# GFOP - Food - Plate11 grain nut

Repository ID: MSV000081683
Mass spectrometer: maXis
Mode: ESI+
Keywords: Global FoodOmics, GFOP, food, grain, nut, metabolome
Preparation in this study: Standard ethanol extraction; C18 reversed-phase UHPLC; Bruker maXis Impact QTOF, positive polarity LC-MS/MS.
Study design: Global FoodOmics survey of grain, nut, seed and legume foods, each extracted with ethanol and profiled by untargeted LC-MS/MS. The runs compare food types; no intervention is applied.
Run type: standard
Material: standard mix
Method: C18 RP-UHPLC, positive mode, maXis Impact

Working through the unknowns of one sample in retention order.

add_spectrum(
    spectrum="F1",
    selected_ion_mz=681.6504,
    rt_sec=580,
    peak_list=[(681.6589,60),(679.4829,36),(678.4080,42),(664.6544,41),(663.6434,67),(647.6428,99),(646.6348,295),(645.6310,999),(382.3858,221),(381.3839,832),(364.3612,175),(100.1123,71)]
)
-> Tentatively CCCCCCC(O)CCCCCCCCCCC(=O)NCCCCCCNC(=O)CCCCCCCCCCC(O)CCCCCC or a related isomer (C42H84N2O4, [M+H]+). Confidence 0.51.
Fragment ions: 100.1123 C6H14N+ | 381.3839 C24H49N2O+ | 645.6310 C42H81N2O2+ | 663.6434 C42H83N2O3+ | 681.6589 C42H85N2O4+ (precursor)
Ranked candidates for C42H84N2O4 [M+H]+: CCCCCCC(O)CCCCCCCCCCC(=O)NCCCCCCNC(=O)CCCCCCCCCCC(O)CCCCCC 0.51 | CCCCCCCCC(O)CCCCCCCCC(=O)NCCCCCCNC(=O)CCCCCCCCC(O)CCCCCCCC 0.04 | none of these 0.45

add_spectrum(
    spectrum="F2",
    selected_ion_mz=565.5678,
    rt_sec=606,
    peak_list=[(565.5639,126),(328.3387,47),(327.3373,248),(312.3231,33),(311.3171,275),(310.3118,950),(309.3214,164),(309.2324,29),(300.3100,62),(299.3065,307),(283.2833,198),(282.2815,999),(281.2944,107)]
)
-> Composition C36H73N2O2+; not identified further.

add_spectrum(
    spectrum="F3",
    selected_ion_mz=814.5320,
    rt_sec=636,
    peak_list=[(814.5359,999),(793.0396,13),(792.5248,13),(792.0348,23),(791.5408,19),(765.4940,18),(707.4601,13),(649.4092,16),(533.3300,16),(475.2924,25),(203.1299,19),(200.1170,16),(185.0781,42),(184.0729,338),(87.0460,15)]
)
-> Ion formula probably C45H78NNaO8P+. This ion alone may not settle the call. Confidence 0.55.

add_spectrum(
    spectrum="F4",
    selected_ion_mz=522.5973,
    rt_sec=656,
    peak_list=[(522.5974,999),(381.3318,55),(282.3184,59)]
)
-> Composition C36H76N+; not identified further. This scan alone may not settle the call.

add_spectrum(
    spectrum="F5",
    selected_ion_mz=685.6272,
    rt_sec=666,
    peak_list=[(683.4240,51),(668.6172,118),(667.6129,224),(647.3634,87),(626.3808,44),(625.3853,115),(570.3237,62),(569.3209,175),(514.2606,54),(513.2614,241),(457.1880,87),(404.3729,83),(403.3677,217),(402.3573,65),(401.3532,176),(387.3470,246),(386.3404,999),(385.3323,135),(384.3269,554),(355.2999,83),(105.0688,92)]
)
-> Tentative formulas, best first: C44H81N2O3+ (score 0.28, explains 47%).

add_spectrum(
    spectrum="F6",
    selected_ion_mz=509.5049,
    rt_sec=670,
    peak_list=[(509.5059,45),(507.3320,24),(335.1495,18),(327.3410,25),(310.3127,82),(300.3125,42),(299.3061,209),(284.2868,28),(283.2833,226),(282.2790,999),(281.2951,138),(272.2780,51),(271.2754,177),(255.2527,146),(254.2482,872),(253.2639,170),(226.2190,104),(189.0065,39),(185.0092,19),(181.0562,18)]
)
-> Tentatively N-[2-(tetradecanoylamino)ethyl]hexadecanamide, CCCCCCCCCCCCCCCC(=O)NCCNC(=O)CCCCCCCCCCCCC or a related isomer (C32H64N2O2, [M+H]+). Confidence 0.50.
Fragment ions: 253.2639 C16H33N2+ | 254.2482 C16H32NO+ | 271.2754 C16H35N2O+ | 281.2951 C18H37N2+ | 282.2790 C18H36NO+ | 299.3061 C18H39N2O+ | 509.5059 C32H65N2O2+ (precursor)
Ranked candidates for C32H64N2O2 [M+H]+: N-[2-(tetradecanoylamino)ethyl]hexadecanamide, CCCCCCCCCCCCCCCC(=O)NCCNC(=O)CCCCCCCCCCCCC 0.50 | none of these 0.50

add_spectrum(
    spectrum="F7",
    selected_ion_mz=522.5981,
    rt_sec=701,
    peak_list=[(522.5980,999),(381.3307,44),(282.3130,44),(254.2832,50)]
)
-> Composition C36H76N+; not identified further. This scan alone may not settle the call.

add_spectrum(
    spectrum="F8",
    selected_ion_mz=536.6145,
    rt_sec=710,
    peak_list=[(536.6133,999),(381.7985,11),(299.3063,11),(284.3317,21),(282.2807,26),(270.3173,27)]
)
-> Ion formula probably C37H78N+.
